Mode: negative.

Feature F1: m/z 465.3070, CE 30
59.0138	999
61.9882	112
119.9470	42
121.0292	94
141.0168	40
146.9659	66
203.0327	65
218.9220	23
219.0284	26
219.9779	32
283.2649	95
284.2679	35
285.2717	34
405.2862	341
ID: Formula candidates: C23H45O9- 0.57. If C23H45O9-: fragment formulas: 405.2862 C21H41O7-, 283.2649 C18H35O2-, 121.0292 C7H5O2-, 59.0138 C2H3O2-. Losses from the precursor: C2H4O2 to 405.2862. Observed at 24.1 min.

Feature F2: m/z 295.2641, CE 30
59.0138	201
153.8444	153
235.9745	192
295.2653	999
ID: Best ion formula, uncertain: C19H35O2-. The spectrum may be mixed. Observed at 24.2 min.

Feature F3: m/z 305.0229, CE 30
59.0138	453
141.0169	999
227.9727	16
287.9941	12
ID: Likely salt cluster ion: C8H12O8Na3-. Estimated probability 0.97. Observed at 24.2 min.

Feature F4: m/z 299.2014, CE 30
59.0139	608	C2H3O2-
217.0040	459
299.2006	999	C20H27O2- (precursor)
ID: Best ion formula, uncertain: C20H27O2-. Estimated probability 0.58. The spectrum may be mixed. Observed at 24.1 min.
Structure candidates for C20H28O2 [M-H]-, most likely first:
- 0.20 dehydroabietic acid, CC(C)c1ccc2c(c1)CCC1C(C)(C(=O)O)CCCC21C
- 0.80 something else

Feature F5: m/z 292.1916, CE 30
59.0139	573	C2H3O2-
61.9884	962
166.0174	306
193.1602	999	C13H21O- loss of C4H5NO2
205.8540	292
248.2034	860
254.9450	306
ID: Best ion formula, uncertain: C17H26NO3-. This ion alone may not settle the call. Estimated probability 0.81. The spectrum may be mixed. Observed at 24.1 min.

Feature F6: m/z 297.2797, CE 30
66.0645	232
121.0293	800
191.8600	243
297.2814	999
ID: Best ion formula, uncertain: C19H37O2-. The spectrum may be mixed. Observed at 24.1 min.

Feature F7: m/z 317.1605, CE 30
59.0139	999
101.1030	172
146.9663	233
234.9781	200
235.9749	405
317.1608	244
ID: Best ion formula, uncertain: C15H25O7-. This ion alone may not settle the call. Observed at 24.2 min.

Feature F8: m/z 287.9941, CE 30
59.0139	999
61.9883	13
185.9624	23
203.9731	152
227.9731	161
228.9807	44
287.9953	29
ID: Formula candidates: C8H8N3O5P2- 0.68. If right, neutral C8H9N3O5P2, [M-H]-. If C8H8N3O5P2-: fragments: 227.9731 C6H4N3O3P2-, 203.9731 C4H4N3O3P2-, 59.0139 C2H3O2-. Losses from the precursor: C2H4O2 to 227.9731. Observed at 24.2 min.

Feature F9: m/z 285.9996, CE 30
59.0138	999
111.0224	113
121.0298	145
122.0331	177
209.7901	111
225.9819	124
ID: Formula candidates: C6H10ClN3O6P- 0.10. The spectrum may be mixed. Observed at 24.2 min.

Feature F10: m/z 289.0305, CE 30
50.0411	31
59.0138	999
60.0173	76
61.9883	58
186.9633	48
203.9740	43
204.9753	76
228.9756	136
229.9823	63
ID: Formula candidates: C9H9N2O9- 0.46. The spectrum may be mixed. Observed at 24.1 min.

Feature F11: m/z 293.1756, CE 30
59.0139	107	C2H3O2-
61.9883	227
129.0555	51	C6H9O3-
148.9523	34
166.0623	125
192.1159	133	C12H16O2-•
193.1598	999	C13H21O-
194.1634	48
208.0729	187
211.9294	57
221.1547	112	C14H21O2- loss of C3H4O2
236.1049	127	C13H16O4-•
249.1845	547
293.1769	674	C17H25O4- (precursor)
ID: Ion formula C17H25O4-; adduct and structure open. A better scan would help confirm this. Estimated probability 0.98. Observed at 24.1 min.

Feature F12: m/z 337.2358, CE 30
59.0138	163	C2H3O2-
111.9607	87
158.0930	89
255.2328	999	C16H31O2- loss of C2H3NaO2
301.3764	91
337.2371	173	C18H34NaO4- (precursor)
ID: Best ion formula, uncertain: C18H34NaO4-. This ion alone may not settle the call. Estimated probability 0.85. Observed at 24.2 min.

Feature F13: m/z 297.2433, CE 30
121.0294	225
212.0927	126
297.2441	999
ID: Ion formula C18H33O3-; adduct and structure open. A better scan would help confirm this. The spectrum may be mixed. Observed at 24.1 min.

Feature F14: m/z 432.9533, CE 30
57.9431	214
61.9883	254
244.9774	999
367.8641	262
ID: Reads as inorganic or metal-containing ion. Estimated probability 0.65. The spectrum may be mixed. Observed at 24.2 min.

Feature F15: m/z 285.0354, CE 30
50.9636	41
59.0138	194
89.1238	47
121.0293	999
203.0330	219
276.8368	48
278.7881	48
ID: Formula candidates: C10H9N2O8- 0.09. The spectrum may be mixed. Observed at 24.2 min.

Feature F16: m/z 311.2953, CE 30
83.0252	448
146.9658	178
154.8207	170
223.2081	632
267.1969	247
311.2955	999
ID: Best ion formula, uncertain: C20H39O2-. A better scan would help confirm this. The spectrum may be mixed. Observed at 24.1 min.

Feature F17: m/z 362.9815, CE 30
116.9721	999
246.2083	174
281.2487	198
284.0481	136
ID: Likely salt cluster ion: C8H12O8ClNa4-. A better scan would help confirm this. Estimated probability 0.87. Observed at 24.2 min.

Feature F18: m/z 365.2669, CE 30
59.0138	79	C2H3O2-
61.9883	31
118.9693	100
119.9468	130
121.0293	12
143.9909	24
201.0260	15
283.2641	999	C18H35O2- loss of C2H3NaO2
284.2679	14
305.9860	11
306.9689	38
307.9695	13
322.9636	11
365.2671	161	C20H38NaO4- (precursor)
ID: Best ion formula, uncertain: C20H38NaO4-. This ion alone may not settle the call. Estimated probability 0.85. Observed at 24.2 min.

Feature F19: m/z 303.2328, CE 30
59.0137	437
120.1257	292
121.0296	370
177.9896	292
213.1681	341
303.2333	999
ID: Ion formula C20H31O2-; adduct and structure open. The spectrum may be mixed. Observed at 24.1 min.

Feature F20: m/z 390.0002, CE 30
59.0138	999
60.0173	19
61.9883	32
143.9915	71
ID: Likely salt cluster ion: C8H12NO11Na4-. Estimated probability 0.97. The spectrum may be mixed. Observed at 24.2 min.

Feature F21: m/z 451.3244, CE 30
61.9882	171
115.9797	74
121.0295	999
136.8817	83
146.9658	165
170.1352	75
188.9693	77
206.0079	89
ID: Formula candidates: C27H47O3S- 0.13. The spectrum may be mixed. Observed at 24.2 min.

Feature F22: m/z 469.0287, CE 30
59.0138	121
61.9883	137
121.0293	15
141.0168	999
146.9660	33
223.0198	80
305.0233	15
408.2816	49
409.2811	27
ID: Likely salt cluster ion: C12H18O12Na5-. Estimated probability 0.92. Observed at 24.2 min.

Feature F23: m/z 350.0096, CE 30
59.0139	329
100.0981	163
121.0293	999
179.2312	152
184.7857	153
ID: Unassigned. Observed at 24.1 min.

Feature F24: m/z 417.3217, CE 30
59.0138	999	C2H3O2-
89.9058	129
97.9377	119
150.8382	108
227.0440	122
ID: Best ion formula, uncertain: C23H45O6-. Estimated probability 0.88. Observed at 24.2 min.

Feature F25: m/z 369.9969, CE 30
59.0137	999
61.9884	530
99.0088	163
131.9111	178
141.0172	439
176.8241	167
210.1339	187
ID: Unknown. The spectrum may be mixed. Observed at 24.2 min.

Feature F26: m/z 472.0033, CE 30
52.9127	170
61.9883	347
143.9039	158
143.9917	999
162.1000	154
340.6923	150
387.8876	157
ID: Likely salt cluster ion: C10H15NO13Na5-. A better scan would help confirm this. Estimated probability 0.69. Observed at 24.2 min.

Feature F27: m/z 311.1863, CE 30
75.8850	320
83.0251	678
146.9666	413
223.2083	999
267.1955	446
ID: Best ion formula, uncertain: C17H27O5-. The spectrum may be mixed. Observed at 24.1 min.

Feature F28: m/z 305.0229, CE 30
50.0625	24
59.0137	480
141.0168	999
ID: Likely salt cluster ion: C8H12O8Na3-. A better scan would help confirm this. Estimated probability 0.95. Observed at 24.1 min.

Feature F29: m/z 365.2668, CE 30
59.0131	81	C2H3O2-
61.9883	26
118.9694	92
119.9469	128
121.0291	12
143.9914	23
201.0244	12
283.2643	999	C18H35O2- loss of C2H3NaO2
284.2673	14
305.9887	13
306.9695	34
307.9697	13
322.9641	13
365.2678	161	C20H38NaO4- (precursor)
ID: Best ion formula, uncertain: C20H38NaO4-. This ion alone may not settle the call. Estimated probability 0.85. Observed at 24.1 min.

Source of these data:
Species: Caenorhabditis elegans
Acquired on: Thermo Orbitrap ID-X Tribrid
Preparation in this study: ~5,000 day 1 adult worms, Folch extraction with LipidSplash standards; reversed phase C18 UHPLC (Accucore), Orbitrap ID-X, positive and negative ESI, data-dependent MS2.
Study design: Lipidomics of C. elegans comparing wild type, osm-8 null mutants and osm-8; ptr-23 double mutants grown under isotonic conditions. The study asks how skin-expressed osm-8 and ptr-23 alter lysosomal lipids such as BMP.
Material: whole worms (day 1 adults)
Genotype: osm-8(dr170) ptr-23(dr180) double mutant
Medium: NGM plates with OP50, 51 mM NaCl
Method: negative mode lipidomics, C18
Time: day 1 adult
Title: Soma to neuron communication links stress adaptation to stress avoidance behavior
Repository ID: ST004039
